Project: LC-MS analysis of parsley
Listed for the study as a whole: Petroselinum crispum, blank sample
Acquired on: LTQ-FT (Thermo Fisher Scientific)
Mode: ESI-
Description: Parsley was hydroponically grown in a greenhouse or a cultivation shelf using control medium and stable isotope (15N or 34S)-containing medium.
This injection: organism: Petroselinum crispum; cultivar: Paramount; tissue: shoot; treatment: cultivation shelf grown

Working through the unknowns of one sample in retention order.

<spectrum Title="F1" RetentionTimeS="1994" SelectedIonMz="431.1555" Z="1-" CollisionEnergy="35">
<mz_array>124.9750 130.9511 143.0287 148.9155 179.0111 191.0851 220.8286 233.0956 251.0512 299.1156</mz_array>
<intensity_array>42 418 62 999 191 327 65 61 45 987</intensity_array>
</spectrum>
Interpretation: The ion is C19H27O11-. A better scan would help confirm this. Some main peaks are unassigned, so the spectrum may be mixed.

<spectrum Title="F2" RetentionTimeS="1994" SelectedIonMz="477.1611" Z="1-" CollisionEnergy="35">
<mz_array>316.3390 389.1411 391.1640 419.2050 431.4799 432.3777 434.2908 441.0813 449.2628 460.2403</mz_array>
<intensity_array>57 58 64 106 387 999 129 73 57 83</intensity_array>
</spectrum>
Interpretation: Ion formula probably C20H29O13-. Another ion of the same compound would help confirm this. Some main peaks are unassigned, so the spectrum may be mixed.

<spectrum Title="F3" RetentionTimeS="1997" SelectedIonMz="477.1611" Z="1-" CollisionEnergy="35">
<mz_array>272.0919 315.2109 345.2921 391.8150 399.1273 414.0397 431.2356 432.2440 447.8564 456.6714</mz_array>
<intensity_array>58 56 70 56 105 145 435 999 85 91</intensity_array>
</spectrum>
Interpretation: Ion formula probably C20H29O13-. Some main peaks are unassigned, so the spectrum may be mixed.

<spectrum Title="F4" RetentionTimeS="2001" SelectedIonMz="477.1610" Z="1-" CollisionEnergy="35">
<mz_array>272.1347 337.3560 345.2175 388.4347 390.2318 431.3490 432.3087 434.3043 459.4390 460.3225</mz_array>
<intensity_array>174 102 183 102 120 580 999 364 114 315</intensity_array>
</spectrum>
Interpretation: Ion formula probably C20H29O13-. Another ion of the same compound would help confirm this. Some main peaks are unassigned, so the spectrum may be mixed.

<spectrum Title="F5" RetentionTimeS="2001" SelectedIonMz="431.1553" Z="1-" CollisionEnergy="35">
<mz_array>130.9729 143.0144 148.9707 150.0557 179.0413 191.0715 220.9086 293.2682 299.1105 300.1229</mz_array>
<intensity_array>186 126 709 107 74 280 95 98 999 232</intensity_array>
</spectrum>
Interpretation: The ion is C19H27O11-. A better scan would help confirm this. Some main peaks are unassigned, so the spectrum may be mixed.

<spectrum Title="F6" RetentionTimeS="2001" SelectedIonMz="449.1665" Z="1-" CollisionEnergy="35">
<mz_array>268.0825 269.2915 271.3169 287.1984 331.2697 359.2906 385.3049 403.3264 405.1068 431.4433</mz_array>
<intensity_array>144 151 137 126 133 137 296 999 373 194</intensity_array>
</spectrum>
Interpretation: Ion formula probably C19H29O12-. A better scan would help confirm this. Some main peaks are unassigned, so the spectrum may be mixed.

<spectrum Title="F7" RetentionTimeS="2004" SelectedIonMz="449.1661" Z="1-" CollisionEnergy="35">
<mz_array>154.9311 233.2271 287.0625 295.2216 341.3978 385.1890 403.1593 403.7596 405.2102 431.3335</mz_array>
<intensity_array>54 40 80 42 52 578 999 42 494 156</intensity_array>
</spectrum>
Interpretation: Ion formula probably C19H29O12-.

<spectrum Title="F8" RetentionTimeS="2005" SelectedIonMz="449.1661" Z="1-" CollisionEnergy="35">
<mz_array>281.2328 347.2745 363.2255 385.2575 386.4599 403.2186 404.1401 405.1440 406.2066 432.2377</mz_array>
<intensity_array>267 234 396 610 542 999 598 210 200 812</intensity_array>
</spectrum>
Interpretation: Ion formula probably C19H29O12-. A better scan would help confirm this. Some main peaks are unassigned, so the spectrum may be mixed.

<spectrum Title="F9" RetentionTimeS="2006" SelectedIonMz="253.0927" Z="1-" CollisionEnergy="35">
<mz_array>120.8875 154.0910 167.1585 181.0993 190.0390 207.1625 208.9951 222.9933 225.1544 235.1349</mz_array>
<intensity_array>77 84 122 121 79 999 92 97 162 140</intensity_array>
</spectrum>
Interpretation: Ion formula probably C9H17O8-. A better scan would help confirm this. Some main peaks are unassigned, so the spectrum may be mixed.

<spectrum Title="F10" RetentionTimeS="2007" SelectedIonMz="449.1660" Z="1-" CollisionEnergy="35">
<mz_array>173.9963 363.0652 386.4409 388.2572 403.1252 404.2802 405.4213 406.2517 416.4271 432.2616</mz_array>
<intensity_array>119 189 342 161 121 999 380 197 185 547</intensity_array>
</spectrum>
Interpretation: Mass differences fit C2H6O to 403.1252. Ion formula probably C19H29O12-. A better scan would help confirm this. Some main peaks are unassigned, so the spectrum may be mixed.

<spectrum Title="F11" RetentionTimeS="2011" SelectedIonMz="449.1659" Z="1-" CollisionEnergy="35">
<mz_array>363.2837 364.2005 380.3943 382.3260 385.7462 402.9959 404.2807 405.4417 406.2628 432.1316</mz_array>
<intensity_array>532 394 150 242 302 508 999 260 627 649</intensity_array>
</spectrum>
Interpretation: Ion formula probably C19H29O12-. A better scan would help confirm this. Some main peaks are unassigned, so the spectrum may be mixed.

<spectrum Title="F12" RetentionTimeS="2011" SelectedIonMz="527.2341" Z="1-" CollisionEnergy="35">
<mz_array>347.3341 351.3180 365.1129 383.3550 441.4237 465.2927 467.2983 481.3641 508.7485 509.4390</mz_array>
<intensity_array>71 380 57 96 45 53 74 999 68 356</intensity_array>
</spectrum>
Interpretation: Ion formula probably C22H39O14-. Some main peaks are unassigned, so the spectrum may be mixed.

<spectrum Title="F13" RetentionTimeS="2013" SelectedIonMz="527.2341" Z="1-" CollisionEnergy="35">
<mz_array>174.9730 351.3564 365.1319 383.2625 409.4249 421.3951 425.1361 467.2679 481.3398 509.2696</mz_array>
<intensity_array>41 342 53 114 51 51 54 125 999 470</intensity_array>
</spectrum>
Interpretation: Ion formula probably C22H39O14-. Some main peaks are unassigned, so the spectrum may be mixed.

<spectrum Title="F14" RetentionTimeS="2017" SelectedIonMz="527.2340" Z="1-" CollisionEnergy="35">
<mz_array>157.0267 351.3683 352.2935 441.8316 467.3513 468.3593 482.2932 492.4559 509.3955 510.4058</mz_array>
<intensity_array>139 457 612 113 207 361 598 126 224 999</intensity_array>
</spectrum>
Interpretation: Ion formula probably C22H39O14-. A better scan would help confirm this. Some main peaks are unassigned, so the spectrum may be mixed.

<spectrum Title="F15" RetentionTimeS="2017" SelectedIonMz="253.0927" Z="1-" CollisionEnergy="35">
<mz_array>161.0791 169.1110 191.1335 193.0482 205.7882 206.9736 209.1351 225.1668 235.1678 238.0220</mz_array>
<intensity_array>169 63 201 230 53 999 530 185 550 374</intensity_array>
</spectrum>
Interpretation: Ion formula probably C9H17O8-. Some main peaks are unassigned, so the spectrum may be mixed.

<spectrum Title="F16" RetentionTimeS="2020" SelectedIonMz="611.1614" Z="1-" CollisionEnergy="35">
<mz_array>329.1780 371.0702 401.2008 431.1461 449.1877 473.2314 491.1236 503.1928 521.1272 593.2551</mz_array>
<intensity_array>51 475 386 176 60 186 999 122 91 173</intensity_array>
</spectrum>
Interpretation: Ion formula probably C27H31O16-. A better scan would help confirm this.

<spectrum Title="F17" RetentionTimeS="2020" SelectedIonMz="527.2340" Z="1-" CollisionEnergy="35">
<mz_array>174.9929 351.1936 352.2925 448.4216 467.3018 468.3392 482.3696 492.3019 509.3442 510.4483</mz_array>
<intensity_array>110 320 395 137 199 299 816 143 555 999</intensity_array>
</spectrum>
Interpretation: Ion formula probably C22H39O14-. A better scan would help confirm this. Some main peaks are unassigned, so the spectrum may be mixed.

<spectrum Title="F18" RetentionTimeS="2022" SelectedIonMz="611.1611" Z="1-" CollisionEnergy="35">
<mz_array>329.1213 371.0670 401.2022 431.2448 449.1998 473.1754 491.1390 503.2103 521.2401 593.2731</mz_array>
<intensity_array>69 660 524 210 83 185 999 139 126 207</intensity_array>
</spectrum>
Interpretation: Ion formula probably C27H31O16-. A better scan would help confirm this. (p = 0.78).
Candidates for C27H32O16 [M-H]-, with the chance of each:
- Hydroxysafflor Yellow A, O=C1C(=C(O)C=Cc2ccc(O)cc2)C(O)=C(C2OC(CO)C(O)C(O)C2O)C(=O)C1(O)C1OC(CO)C(O)C(O)C1O, p=14%
- none of these, p=86%

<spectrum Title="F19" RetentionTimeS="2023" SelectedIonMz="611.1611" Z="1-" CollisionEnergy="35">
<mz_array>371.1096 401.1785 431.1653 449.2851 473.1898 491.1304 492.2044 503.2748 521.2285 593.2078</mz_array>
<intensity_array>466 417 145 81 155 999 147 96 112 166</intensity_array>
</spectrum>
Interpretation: Ion formula probably C27H31O16-. A better scan would help confirm this. Some main peaks are unassigned, so the spectrum may be mixed.

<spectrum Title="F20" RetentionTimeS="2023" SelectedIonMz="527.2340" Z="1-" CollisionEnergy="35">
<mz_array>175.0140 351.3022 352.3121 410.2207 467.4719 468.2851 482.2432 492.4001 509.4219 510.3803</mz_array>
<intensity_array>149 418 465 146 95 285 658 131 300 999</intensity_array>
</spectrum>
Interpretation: Ion formula probably C22H39O14-. Some main peaks are unassigned, so the spectrum may be mixed.

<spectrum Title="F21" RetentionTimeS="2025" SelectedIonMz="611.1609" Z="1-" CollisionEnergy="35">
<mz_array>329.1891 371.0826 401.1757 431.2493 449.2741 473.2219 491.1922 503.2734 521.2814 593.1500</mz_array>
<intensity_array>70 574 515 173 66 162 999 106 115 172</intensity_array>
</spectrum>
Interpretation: Mass differences fit H2O to 593.1500. Assigned ions: 593.1500 C27H29O15-, 371.0826 C12H19O13-. Ion formula probably C27H31O16-. (p = 0.56).
Candidates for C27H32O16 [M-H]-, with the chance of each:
- O=C(CC(=O)c1c(O)c(C2OC(CO)C(O)C(O)C2O)c(O)c(C2OC(CO)C(O)C(O)C2O)c1O)c1ccc(O)cc1, p=8%
- O=C1C(=C(O)C=Cc2ccc(O)cc2)C(=O)C(O)(C2OC(CO)C(O)C(O)C2O)C(=O)C1C1OC(CO)C(O)C(O)C1O, p=4%
- none of these, p=88%

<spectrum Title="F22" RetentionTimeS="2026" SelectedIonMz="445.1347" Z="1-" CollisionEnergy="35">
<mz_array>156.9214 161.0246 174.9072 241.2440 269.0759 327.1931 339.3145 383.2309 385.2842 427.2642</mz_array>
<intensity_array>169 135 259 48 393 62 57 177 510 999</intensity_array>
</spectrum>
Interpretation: Ion formula probably C19H25O12-. A better scan would help confirm this. Some main peaks are unassigned, so the spectrum may be mixed.

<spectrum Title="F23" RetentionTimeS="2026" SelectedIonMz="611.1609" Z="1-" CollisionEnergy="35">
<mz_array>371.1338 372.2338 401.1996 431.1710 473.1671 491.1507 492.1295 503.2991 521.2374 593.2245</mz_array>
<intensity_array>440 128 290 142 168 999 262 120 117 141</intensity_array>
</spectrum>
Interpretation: Ion formula probably C27H31O16-. A better scan would help confirm this. Some main peaks are unassigned, so the spectrum may be mixed.

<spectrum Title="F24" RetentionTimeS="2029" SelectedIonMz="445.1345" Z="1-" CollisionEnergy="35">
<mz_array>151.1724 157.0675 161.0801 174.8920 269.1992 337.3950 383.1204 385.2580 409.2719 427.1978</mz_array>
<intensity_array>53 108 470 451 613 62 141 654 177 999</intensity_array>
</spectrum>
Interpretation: The ion is C19H25O12-. A better scan would help confirm this. Some main peaks are unassigned, so the spectrum may be mixed.

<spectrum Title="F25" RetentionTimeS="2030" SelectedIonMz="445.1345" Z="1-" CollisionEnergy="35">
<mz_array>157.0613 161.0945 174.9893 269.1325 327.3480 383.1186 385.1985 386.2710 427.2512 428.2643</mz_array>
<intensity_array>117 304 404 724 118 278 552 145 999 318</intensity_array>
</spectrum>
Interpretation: The ion is C19H25O12-. A better scan would help confirm this. Some main peaks are unassigned, so the spectrum may be mixed.

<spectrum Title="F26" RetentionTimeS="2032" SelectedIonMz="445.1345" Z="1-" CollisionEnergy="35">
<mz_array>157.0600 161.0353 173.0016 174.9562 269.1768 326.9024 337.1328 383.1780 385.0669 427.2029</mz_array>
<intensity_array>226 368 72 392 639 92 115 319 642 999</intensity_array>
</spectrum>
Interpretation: The ion is C19H25O12-. A better scan would help confirm this. Some main peaks are unassigned, so the spectrum may be mixed.

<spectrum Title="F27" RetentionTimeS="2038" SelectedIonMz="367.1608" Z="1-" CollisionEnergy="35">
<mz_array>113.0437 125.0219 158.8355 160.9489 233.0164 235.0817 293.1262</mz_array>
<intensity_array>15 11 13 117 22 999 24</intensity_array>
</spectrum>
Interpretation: Ion formula probably C15H27O10-. (p = 0.65)

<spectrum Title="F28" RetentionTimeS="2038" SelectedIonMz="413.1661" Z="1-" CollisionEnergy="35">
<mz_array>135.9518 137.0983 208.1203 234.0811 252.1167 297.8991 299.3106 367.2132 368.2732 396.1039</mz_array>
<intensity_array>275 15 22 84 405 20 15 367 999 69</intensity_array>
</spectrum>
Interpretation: Ion formula probably C16H29O12-. Another ion of the same compound would help confirm this. Some main peaks are unassigned, so the spectrum may be mixed.

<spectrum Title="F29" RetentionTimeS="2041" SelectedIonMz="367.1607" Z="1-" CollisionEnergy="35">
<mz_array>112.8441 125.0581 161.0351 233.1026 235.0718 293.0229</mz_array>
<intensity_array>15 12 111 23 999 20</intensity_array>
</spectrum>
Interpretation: The ion is C15H27O10-. A better scan would help confirm this. Some main peaks are unassigned, so the spectrum may be mixed.

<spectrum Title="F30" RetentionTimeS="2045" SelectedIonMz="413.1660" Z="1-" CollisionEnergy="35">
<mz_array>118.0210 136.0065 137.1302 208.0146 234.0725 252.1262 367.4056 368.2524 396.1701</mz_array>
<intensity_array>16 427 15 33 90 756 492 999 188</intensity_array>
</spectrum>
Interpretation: The ion is C16H29O12-. Another ion of the same compound would help confirm this. Some main peaks are unassigned, so the spectrum may be mixed.

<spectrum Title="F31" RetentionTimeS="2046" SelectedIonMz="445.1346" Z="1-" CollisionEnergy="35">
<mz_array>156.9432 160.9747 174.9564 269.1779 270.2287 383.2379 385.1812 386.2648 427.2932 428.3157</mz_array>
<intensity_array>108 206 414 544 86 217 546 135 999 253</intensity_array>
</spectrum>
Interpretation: The ion is C19H25O12-. A better scan would help confirm this. Some main peaks are unassigned, so the spectrum may be mixed.

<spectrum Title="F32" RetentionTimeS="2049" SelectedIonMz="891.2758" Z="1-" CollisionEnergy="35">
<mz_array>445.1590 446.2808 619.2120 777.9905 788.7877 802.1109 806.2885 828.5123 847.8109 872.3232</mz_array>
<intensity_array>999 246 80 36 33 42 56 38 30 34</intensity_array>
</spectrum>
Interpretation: Ion formula probably C38H51O24-. A better scan would help confirm this. (p = 0.78)

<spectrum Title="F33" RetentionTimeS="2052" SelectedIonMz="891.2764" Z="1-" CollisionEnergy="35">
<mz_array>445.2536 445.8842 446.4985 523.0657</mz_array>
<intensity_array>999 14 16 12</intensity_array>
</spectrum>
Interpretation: Ion formula probably C38H51O24-. (p = 0.80)

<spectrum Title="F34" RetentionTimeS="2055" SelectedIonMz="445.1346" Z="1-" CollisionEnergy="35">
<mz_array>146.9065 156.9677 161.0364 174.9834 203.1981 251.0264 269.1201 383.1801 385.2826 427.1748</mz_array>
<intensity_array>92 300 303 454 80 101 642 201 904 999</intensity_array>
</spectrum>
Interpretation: The ion is C19H25O12-. A better scan would help confirm this. Some main peaks are unassigned, so the spectrum may be mixed.
